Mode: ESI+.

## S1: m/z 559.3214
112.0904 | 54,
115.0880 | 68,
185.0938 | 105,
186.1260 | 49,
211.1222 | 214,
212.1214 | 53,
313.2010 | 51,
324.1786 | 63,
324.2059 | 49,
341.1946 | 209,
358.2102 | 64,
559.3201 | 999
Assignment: Ion formula probably C23H43N8O8+. (p = 0.62). RT 2.4 min.
Peak assignments: m/z 559.3201 C23H43N8O8+ (precursor); m/z 186.1260 C8H16N3O2+; m/z 185.0938 C8H13N2O3+; m/z 115.0880 C5H11N2O+

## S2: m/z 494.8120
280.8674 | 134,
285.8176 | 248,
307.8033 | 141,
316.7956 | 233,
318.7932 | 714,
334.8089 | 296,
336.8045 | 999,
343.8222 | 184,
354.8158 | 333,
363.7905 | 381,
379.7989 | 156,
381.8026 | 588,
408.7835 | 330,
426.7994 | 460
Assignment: Reads as inorganic or metal-containing ion. (p = 0.80). RT 10.8 min.

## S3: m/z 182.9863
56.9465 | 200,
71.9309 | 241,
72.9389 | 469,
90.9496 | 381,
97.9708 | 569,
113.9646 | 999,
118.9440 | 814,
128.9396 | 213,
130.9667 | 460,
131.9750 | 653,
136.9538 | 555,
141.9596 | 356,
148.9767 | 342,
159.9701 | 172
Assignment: Reads as inorganic or metal-containing ion. (p = 0.80). RT 12.4 min.

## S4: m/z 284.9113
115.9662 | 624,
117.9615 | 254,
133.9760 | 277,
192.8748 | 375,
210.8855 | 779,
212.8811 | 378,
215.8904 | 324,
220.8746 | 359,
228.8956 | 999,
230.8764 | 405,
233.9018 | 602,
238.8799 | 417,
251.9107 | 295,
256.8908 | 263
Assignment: Reads as inorganic or metal-containing ion. (p = 0.80). RT 10.5 min.

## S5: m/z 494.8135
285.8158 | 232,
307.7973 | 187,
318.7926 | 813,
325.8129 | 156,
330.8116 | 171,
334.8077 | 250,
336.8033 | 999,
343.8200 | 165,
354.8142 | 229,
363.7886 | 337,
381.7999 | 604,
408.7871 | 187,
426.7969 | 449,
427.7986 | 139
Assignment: Reads as inorganic or metal-containing ion. (p = 0.80). RT 11.3 min.

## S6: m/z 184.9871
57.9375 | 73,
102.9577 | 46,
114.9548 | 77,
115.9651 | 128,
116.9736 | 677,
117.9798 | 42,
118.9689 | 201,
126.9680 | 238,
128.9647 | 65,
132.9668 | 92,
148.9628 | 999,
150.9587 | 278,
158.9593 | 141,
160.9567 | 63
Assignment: Reads as inorganic or metal-containing ion. (p = 0.80). RT 10.5 min.

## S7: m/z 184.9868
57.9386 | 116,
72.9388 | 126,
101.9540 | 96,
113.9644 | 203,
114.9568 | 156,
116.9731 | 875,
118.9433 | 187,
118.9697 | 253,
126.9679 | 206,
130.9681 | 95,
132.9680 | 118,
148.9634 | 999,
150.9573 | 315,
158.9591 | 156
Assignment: Reads as inorganic or metal-containing ion. (p = 0.80). RT 12.2 min.

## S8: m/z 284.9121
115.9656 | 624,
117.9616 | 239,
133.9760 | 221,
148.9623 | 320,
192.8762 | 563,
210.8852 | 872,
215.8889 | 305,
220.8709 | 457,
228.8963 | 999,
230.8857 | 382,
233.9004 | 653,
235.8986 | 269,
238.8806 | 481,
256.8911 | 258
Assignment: Reads as inorganic or metal-containing ion. (p = 0.80). RT 11.5 min.

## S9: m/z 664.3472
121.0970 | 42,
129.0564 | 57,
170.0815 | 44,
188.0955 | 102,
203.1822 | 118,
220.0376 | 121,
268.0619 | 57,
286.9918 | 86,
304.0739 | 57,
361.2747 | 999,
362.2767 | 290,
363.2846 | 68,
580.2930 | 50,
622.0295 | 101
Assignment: C31H55NO12P+; most likely C31H54NO12P as [M+H]+. No structure assigned. Class: Glycerophospholipids. (p = 0.89). RT 6.0 min.
Ranked candidates for C31H54NO12P [M+H]+: CCCCCC=CCC=CCC=CCC=CCCCC(=O)OC(CO)COP(=O)(O)OCCNCC1(O)OCC(O)C(O)C1O (in silico) (0.15); CCCCCC=CCC=CCC=CCC=CCCCC(=O)OCC(O)COP(=O)(O)OCCNCC1(O)OCC(O)C(O)C1O (in silico) (0.06); none of these (0.79)
Peak assignments: m/z 580.2930 C26H47NO11P+ (loss of C5H8O); m/z 361.2747 C23H37O3+; m/z 304.0739 C15H15NO4P+; m/z 220.0376 C7H11NO5P+; m/z 203.1822 C15H23+; m/z 170.0815 C8H12NO3+; m/z 129.0564 C6H9O3+

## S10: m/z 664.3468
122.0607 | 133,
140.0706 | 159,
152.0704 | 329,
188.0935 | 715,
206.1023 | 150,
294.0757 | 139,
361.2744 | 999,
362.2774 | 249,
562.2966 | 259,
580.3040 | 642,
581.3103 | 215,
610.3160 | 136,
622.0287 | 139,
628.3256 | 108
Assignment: C31H55NO12P+; most likely C31H54NO12P as [M+H]+. No structure assigned. A better scan would help confirm this. (p = 0.75). RT 6.1 min.
Ranked candidates for C31H54NO12P [M+H]+: CCCCCC=CCC=CCC=CCC=CCCCC(=O)OC(CO)COP(=O)(O)OCCNCC1(O)OCC(O)C(O)C1O (in silico) (0.10); CCCCCC=CCC=CCC=CCC=CCCCC(=O)OCC(O)COP(=O)(O)OCCNCC1(O)OCC(O)C(O)C1O (in silico) (0.04); none of these (0.86)
Peak assignments: m/z 628.3256 C31H51NO10P+ (loss of 2 H2O); m/z 610.3160 C31H49NO9P+ (loss of 3 H2O); m/z 580.3040 C30H47NO8P+ (loss of CH8O4); m/z 562.2966 C30H45NO7P+; m/z 361.2744 C23H37O3+; m/z 206.1023 C8H16NO5+; m/z 188.0935 C8H14NO4+; m/z 152.0704 C8H10NO2+; m/z 140.0706 C7H10NO2+; m/z 122.0607 C7H8NO+

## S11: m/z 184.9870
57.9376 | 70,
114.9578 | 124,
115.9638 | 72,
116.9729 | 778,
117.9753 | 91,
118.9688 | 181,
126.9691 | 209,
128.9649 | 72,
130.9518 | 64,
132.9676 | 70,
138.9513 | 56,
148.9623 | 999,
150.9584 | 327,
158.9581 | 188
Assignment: Reads as inorganic or metal-containing ion. (p = 0.80). RT 11.6 min.

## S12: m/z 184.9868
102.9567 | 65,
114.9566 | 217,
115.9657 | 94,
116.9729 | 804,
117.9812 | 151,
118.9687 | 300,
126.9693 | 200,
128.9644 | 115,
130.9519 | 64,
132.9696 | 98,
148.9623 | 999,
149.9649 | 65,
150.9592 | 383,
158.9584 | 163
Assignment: Reads as inorganic or metal-containing ion. (p = 0.80). RT 11.0 min.

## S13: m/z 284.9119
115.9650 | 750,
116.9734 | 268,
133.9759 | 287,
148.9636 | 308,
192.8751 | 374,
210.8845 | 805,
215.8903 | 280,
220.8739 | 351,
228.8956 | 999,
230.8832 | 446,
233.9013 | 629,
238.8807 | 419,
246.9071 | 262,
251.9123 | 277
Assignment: Reads as inorganic or metal-containing ion. (p = 0.80). RT 11.0 min.

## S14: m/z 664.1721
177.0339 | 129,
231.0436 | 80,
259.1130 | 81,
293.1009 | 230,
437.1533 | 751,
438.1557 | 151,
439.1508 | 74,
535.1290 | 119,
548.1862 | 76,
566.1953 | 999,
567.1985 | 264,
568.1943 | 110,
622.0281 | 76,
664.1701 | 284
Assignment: Neutral losses: H3PO4 to 566.1953, C5H7NO3 to 535.1290. RT 0.7 min.

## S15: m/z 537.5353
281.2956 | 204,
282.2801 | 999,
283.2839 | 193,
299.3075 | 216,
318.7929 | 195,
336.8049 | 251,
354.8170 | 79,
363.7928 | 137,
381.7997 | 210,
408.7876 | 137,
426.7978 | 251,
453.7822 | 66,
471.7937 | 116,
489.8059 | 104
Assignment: [M+H]+ of C34H68N2O2; a weak lead is N-[2-(hexadecanoylamino)ethyl]hexadecanamide, CCCCCCCCCCCCCCCC(=O)NCCNC(=O)CCCCCCCCCCCCCCC or something close to it. Much of the strong signal is not assigned to this ion. RT 11.3 min.

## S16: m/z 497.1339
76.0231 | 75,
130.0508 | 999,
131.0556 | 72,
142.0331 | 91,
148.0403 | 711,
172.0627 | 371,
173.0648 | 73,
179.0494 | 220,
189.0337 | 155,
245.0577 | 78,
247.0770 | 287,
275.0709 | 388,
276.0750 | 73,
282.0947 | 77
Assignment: C20H25N4O9S+; most likely C20H24N4O9S as [M+H]+. No structure assigned. Class: Carboxylic acids and derivatives. (p = 0.80). RT 3.0 min.
Ranked candidates for C20H24N4O9S [M+H]+: CC(=O)NC(CCC(=O)NC(CSC(=O)c1ccccc1NC=O)C(=O)NCC(=O)O)C(=O)O (in silico) (0.10); none of these (0.90)
Peak assignments: m/z 172.0627 C7H10NO4+; m/z 148.0403 C8H6NO2+; m/z 142.0331 C6H8NOS+; m/z 130.0508 C5H8NO3+; m/z 76.0231 C2H6NS+

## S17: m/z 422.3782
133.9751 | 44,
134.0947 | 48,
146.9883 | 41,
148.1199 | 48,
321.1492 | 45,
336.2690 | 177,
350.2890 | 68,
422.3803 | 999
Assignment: Ion formula probably C30H48N+. (p = 0.56). RT 10.6 min.
Peak assignments: m/z 422.3803 C30H48N+ (precursor); m/z 350.2890 C25H36N+ (loss of C5H12); m/z 336.2690 C24H34N+ (loss of C6H14)

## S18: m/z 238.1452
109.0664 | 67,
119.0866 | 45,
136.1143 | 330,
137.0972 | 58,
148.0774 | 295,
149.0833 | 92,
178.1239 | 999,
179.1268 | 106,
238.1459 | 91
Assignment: C13H20NO3+; most likely C13H19NO3 as [M+H]+. No structure assigned. (p = 0.85). RT 4.9 min.
Peak assignments: m/z 238.1459 C13H20NO3+ (precursor); m/z 178.1239 C11H16NO+ (loss of C2H4O2); m/z 148.0774 C9H10NO+ (loss of C4H10O2); m/z 137.0972 C9H13O+; m/z 136.1143 C9H14N+; m/z 119.0866 C9H11+; m/z 109.0664 C7H9O+

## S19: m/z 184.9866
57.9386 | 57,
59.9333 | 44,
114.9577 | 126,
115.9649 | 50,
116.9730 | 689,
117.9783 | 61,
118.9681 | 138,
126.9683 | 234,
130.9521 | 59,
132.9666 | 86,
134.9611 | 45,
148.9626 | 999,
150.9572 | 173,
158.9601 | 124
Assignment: Reads as inorganic or metal-containing ion. (p = 0.80). RT 11.6 min.

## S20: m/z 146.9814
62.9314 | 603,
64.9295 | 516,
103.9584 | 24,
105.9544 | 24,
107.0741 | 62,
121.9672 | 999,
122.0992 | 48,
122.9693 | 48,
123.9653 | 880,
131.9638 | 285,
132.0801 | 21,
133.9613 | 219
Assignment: Reads as inorganic or metal-containing ion. (p = 0.80). RT 12.2 min.

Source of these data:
Species: Mus musculus
MS platform: impact
Preparation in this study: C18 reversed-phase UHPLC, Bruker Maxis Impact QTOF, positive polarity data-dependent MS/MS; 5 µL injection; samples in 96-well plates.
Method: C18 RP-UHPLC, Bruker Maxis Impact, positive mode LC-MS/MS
Tags: GNPS, Metabolomics, mus musculus
